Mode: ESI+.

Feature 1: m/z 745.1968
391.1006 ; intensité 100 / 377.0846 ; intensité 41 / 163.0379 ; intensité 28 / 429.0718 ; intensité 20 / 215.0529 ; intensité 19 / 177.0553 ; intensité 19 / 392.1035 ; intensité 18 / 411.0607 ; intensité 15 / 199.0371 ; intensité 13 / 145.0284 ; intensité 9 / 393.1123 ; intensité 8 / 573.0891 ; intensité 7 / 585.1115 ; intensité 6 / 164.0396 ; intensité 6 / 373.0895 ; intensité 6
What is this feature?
Likely formula C33H38O18 ([M+Na]+, ion C33H38NaO18+). Class: Organooxygen compounds. (p = 0.89). Retention 2.3 min.
Peak formulas, by exact mass: 573.0891 = C26H21O15+ (loss of C7H17NaO3) | 429.0718 = C10H21O18+ | 411.0607 = C10H19O17+ | 163.0379 = C9H7O3+ | 145.0284 = C9H5O2+

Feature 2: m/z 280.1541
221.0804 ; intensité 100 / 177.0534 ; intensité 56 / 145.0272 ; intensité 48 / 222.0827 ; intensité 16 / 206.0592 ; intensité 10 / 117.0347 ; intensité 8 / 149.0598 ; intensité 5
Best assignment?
[M]+ of C15H22NO4, probably Feruloylcholine, COc1cc(C=CC(=O)OCC[N+](C)(C)C)ccc1O. Class: Cinnamic acids and derivatives. (p = 0.77). Retention 2.9 min.
Peak formulas, by exact mass: 221.0804 = C12H13O4+ from *CCOC(=O)C=Cc1ccc(O)c(OC)c1 | 177.0534 = C10H9O3+ feruloyl acylium | 149.0598 = C9H9O2+ from *C=Cc1ccc(O)c(OC)c1 | 145.0272 = C9H5O2+ (loss of C6H17NO2)
Possible structures for C15H22NO4 [M]+ (probability): 77% Feruloylcholine, COc1cc(C=CC(=O)OCC[N+](C)(C)C)ccc1O | 5% COc1ccc(C=CC(=O)OCC[N+](C)(C)C)cc1O | 18% not listed

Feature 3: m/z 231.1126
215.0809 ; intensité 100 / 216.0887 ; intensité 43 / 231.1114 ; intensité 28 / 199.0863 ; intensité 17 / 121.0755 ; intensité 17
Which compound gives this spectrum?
Likely formula C13H14N2O2 ([M+H]+, ion C13H15N2O2+). (p = 0.85). Retention 4.0 min.
Peak formulas, by exact mass: 231.1114 = C13H15N2O2+ (precursor) | 216.0887 = C12H12N2O2+• | 215.0809 = C12H11N2O2+ (loss of CH4) | 199.0863 = C12H11N2O+ (loss of CH4O) | 121.0755 = C7H9N2+ (loss of C6H6O2)
Possible structures for C13H14N2O2 [M+H]+ (probability): 8% 2-methoxy-4-[(E)-2-(5-methyl-1H-pyrazol-3-yl)ethenyl]phenol, COc1cc(C=Cc2cc(C)[nH]n2)ccc1O | 5% 3-methoxy-4-[(E)-2-(5-methyl-1H-pyrazol-3-yl)ethenyl]phenol, COc1cc(O)ccc1C=Cc1cc(C)[nH]n1 | 4% 2-methoxy-5-[2-(5-methyl-1H-pyrazol-3-yl)ethenyl]phenol, COc1ccc(C=Cc2cc(C)[nH]n2)cc1O | 83% not listed

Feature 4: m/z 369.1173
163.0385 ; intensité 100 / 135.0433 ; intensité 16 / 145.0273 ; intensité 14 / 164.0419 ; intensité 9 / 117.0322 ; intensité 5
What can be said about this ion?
Likely formula C17H20O9 ([M+H]+, ion C17H21O9+). (p = 0.99). Retention 3.0 min.
Peak formulas, by exact mass: 163.0385 = C9H7O3+ | 145.0273 = C9H5O2+ | 135.0433 = C8H7O2+ | 117.0322 = C8H5O+
Possible structures for C17H20O9 [M+H]+ (probability): 30% Methyl chlorogenate, COC(=O)C1(O)CC(O)C(O)C(OC(=O)C=Cc2ccc(O)c(O)c2)C1 | 11% Methyl-4-O-caffeoylquinate, COC(=O)C1(O)CC(O)C(OC(=O)C=Cc2ccc(O)c(O)c2)C(O)C1 | 7% 3-O-caffeoyl-1-methylquinic acid, COC1(C(=O)O)CC(O)C(O)C(OC(=O)C=Cc2ccc(O)c(O)c2)C1 | 3% COC1(C(=O)O)CC(O)C(OC(=O)C=Cc2ccc(O)c(O)c2)C(O)C1 | 3% COC1(C(=O)O)CCC(OC(=O)C=Cc2ccc(O)c(O)c2)C(O)C1O | 46% not listed

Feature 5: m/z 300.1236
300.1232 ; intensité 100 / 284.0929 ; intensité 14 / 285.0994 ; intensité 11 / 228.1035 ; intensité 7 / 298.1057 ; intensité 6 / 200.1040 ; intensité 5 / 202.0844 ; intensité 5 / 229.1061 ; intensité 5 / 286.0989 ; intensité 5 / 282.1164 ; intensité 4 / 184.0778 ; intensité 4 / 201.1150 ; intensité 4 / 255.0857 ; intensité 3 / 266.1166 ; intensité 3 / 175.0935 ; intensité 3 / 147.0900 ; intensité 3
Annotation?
Ion formula probably C17H18NO4+. A better scan would help confirm this. Retention 3.0 min.

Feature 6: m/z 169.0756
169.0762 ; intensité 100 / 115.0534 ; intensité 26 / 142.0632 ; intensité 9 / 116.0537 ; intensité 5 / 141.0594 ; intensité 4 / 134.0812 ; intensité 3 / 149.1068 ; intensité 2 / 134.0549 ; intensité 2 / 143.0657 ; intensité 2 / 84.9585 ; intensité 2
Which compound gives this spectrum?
Likely formula C11H8N2 ([M+H]+, ion C11H9N2+). A better scan would help confirm this. (p = 0.93). Retention 3.0 min.
Peak formulas, by exact mass: 169.0762 = C11H9N2+ (precursor) | 115.0534 = C9H7+ (loss of C2H2N2)
Possible structures for C11H8N2 [M+H]+ (probability): 6% Norharman, c1ccc2c(c1)[nH]c1cnccc12 | 4% Carboline, c1ccc2c(c1)[nH]c1ncccc12 | 90% not listed

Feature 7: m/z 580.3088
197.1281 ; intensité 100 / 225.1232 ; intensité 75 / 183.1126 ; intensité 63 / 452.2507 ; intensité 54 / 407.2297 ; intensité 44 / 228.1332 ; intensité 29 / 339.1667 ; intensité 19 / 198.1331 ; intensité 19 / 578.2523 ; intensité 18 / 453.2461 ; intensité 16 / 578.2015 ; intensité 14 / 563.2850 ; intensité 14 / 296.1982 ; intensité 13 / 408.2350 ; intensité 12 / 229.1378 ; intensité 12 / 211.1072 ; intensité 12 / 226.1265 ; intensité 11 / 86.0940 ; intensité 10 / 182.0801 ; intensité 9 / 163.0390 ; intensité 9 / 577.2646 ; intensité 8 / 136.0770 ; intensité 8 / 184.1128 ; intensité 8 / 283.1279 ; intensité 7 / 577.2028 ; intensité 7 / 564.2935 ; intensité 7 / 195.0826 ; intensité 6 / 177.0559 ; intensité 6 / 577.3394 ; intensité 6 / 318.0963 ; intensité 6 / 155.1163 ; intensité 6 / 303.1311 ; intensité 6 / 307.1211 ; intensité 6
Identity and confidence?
Ion formula probably C29H43N5NaO6+. Another ion of the same compound would help confirm this. (p = 0.65). Retention 4.1 min.
Peak formulas, by exact mass: 563.2850 = C29H40N4NaO6+ (loss of NH3) | 228.1332 = C10H18N3O3+ | 182.0801 = C9H12NO3+ | 163.0390 = C9H7O3+ | 155.1163 = C8H15N2O+

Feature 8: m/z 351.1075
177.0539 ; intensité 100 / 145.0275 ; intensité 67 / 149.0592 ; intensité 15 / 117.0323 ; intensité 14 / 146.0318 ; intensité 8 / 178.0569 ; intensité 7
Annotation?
Composition C17H19O8+; not identified further. Class: Cinnamic acids and derivatives. (p = 1.00). Retention 3.9 min.
Peak formulas, by exact mass: 177.0539 = C10H9O3+ (loss of C7H10O5) | 149.0592 = C9H9O2+ | 145.0275 = C9H5O2+ | 117.0323 = C8H5O+
Possible structures (probability): 30% 3-O-Feruloylquinic acid, COc1cc(C=CC(=O)OC2CC(O)(C(=O)O)CC(O)C2O)ccc1O as [M+H-H2O]+ | 10% 3-Feruloyl-1,5-quinolactone, COc1cc(C=CC(=O)OC2CC3(O)CC(OC3=O)C2O)ccc1O as [M+H]+ | 8% 4-Feruloyl-1,5-quinolactone, COc1cc(C=CC(=O)OC2C(O)CC3(O)CC2OC3=O)ccc1O as [M+H]+ | 7% 4-Feruloylquinic acid, COc1cc(C=CC(=O)OC2C(O)CC(O)(C(=O)O)CC2O)ccc1O as [M+H-H2O]+ | 4% COc1cc(C=CC(=O)OC2CC(C(=O)O)=CC(O)C2O)ccc1O as [M+H]+ | 41% not listed

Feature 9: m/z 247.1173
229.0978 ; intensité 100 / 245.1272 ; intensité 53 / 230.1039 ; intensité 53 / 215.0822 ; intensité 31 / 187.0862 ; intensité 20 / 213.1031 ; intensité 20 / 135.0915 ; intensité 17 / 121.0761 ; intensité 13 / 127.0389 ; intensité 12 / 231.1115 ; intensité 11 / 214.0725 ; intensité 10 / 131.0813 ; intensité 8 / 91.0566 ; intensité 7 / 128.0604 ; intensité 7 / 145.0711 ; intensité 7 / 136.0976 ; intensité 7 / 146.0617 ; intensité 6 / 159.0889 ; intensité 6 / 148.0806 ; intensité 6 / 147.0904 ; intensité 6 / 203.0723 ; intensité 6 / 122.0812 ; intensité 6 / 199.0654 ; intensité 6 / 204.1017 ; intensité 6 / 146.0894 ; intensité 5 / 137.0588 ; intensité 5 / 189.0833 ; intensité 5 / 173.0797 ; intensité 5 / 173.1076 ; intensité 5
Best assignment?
By mass alone: 147.0904 C9H11N2+, 127.0389 C6H7O3+. Retention 4.6 min.

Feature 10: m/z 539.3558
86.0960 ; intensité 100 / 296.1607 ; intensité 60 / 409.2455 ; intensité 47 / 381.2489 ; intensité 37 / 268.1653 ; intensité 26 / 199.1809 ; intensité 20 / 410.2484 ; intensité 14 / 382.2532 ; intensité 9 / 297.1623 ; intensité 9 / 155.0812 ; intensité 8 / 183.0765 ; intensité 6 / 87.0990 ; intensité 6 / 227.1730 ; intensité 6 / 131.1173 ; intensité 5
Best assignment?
Tentative formulas, best first: C25H51N2O10+ (score 0.16, explains 89%); C31H47N4O4+ (score 0.08, explains 90%). By mass alone: 86.0960 C5H12N+. Commonly read as 86.0960 (leucine or isoleucine immonium), though other structures fit. Retention 4.5 min.

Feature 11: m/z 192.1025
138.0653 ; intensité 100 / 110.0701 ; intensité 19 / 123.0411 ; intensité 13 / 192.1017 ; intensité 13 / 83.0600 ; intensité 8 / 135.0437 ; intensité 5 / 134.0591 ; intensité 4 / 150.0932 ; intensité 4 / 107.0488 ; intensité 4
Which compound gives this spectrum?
Composition C11H14NO2+; not identified further. A better scan would help confirm this. Some main peaks are unassigned, so the spectrum may be mixed. Retention 2.7 min.

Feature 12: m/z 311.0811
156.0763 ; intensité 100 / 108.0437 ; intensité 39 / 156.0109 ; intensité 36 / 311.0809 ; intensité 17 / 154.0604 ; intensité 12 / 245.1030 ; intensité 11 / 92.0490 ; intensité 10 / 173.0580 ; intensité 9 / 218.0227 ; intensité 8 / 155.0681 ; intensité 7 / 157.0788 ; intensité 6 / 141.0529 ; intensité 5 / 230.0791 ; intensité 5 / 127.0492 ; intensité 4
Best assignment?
[M+H]+ of C12H14N4O4S, probably Sulfadimethoxine, COc1cc(NS(=O)(=O)c2ccc(N)cc2)nc(OC)n1. (p = 0.79). Retention 4.3 min.
Peak formulas, by exact mass: 311.0809 = C12H15N4O4S+ (precursor) | 245.1030 = C12H13N4O2+ (loss of H2O2S) | 218.0227 = C6H8N3O4S+ from *S(=O)(=O)Nc1cc(OC)nc(OC)n1 | 156.0763 = C6H10N3O2+ from *Nc1cc(OC)nc(OC)n1 | 156.0109 = C6H6NO2S+ from *S(=O)(=O)c1ccc(N)cc1 | 154.0604 = C6H8N3O2+ from *Nc1cc(OC)nc(OC)n1 | 127.0492 = C5H7N2O2+ (loss of C7H8N2O2S) | 108.0437 = C6H6NO+ | 92.0490 = C6H6N+ from *c1ccc(N)cc1
Possible structures for C12H14N4O4S [M+H]+ (probability): 79% Sulfadimethoxine, COc1cc(NS(=O)(=O)c2ccc(N)cc2)nc(OC)n1 | 9% sulphamoprine, COc1cc(OC)nc(NS(=O)(=O)c2ccc(N)cc2)n1 | 5% Sulfadoxine, COc1ncnc(NS(=O)(=O)c2ccc(N)cc2)c1OC | 7% not listed

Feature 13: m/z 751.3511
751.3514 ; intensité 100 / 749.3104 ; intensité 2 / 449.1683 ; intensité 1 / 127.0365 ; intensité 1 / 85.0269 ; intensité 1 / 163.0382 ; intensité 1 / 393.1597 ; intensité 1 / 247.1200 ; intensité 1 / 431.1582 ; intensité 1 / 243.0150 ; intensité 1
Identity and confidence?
Ion formula probably C36H56NaO15+. Retention 4.6 min.

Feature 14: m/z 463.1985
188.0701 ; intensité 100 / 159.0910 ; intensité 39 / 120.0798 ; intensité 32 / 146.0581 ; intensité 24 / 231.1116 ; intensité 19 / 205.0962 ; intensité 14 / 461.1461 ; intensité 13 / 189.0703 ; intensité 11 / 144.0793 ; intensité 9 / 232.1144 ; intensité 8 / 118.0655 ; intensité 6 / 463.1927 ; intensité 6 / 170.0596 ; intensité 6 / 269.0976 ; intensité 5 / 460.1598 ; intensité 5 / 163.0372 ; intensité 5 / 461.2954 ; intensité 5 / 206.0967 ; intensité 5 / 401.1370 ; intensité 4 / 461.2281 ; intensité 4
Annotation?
Likely formula C25H26N4O5 ([M+H]+, ion C25H27N4O5+). Class: Carboxylic acids and derivatives. (p = 0.89). Retention 4.5 min.
Peak formulas, by exact mass: 463.1927 = C25H27N4O5+ (precursor) | 231.1116 = C13H15N2O2+ | 205.0962 = C11H13N2O2+ | 189.0703 = C15H9+ | 188.0701 = C11H10NO2+ | 170.0596 = C11H8NO+ | 159.0910 = C10H11N2+ | 146.0581 = C7H6N4+• | 144.0793 = C10H10N+ | 120.0798 = C8H10N+ | 118.0655 = C8H8N+
Possible structures for C25H26N4O5 [M+H]+ (probability): 18% O=C1CCC(C(=O)NC(Cc2ccccc2)C(=O)NC(Cc2c[nH]c3ccccc23)C(=O)O)N1 (in silico) | 10% O=C(CCC1NC(=O)C(Cc2ccccc2)NC1=O)NC(Cc1c[nH]c2ccccc12)C(=O)O | 72% not listed

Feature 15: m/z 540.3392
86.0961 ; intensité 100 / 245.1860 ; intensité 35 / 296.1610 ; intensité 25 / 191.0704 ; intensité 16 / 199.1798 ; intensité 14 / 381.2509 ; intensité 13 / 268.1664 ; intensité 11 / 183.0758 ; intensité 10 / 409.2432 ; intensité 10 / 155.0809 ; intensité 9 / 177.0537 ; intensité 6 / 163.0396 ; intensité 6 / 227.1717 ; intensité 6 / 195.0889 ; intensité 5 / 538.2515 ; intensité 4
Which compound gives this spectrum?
Likely formula C26H45N5O7 ([M+H]+, ion C26H46N5O7+). Class: Polypeptides. (p = 0.89). Retention 4.7 min.
Peak formulas, by exact mass: 409.2432 = C20H33N4O5+ (loss of C6H13NO2) | 381.2509 = C24H33N2O2+ (loss of C2H13N3O5) | 245.1860 = C12H25N2O3+ | 199.1798 = C11H23N2O+ | 191.0704 = C11H11O3+ | 183.0758 = C8H11N2O3+ | 177.0537 = C10H9O3+ | 155.0809 = C7H11N2O2+ | 86.0961 = C5H12N+

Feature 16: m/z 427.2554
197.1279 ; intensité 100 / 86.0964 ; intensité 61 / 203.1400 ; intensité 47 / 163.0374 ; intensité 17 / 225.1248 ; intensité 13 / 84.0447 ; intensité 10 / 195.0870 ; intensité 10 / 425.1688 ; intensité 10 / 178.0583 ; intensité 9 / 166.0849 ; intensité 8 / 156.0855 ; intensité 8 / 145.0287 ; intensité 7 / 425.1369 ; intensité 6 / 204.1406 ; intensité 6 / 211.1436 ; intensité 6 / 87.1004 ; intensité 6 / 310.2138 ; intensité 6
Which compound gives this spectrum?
Likely formula C20H34N4O6 ([M+H]+, ion C20H35N4O6+). (p = 0.80). Retention 4.0 min.
Peak formulas, by exact mass: 211.1436 = C11H19N2O2+ | 203.1400 = C12H17N3+• | 197.1279 = C10H17N2O2+ | 195.0870 = C8H11N4O2+ | 166.0849 = C9H12NO2+ | 163.0374 = C9H7O3+ | 145.0287 = C9H5O2+ | 86.0964 = C5H12N+ | 84.0447 = C4H6NO+
Possible structures for C20H34N4O6 [M+H]+ (probability): 7% CC(C)CC(NC(=O)C(CC(C)C)NC(=O)C1CCC(=O)N1)C(=O)NC(C)C(=O)O (in silico) | 5% CCC(C)C(NC(=O)C1CCC(=O)N1)C(=O)NC(C(=O)NC(C)C(=O)O)C(C)CC (in silico) | 3% CCC(C)C(NC(=O)C1CCC(=O)N1)C(=O)NC(CC(C)C)C(=O)NC(C)C(=O)O (in silico) | 85% not listed

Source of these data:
Source given for the study: food metagenome
MS platform: maXis
Extract: ethanol
Method: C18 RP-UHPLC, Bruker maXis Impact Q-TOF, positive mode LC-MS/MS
Material: food and beverage
Project: Global Foodomics dataset 3500
MassIVE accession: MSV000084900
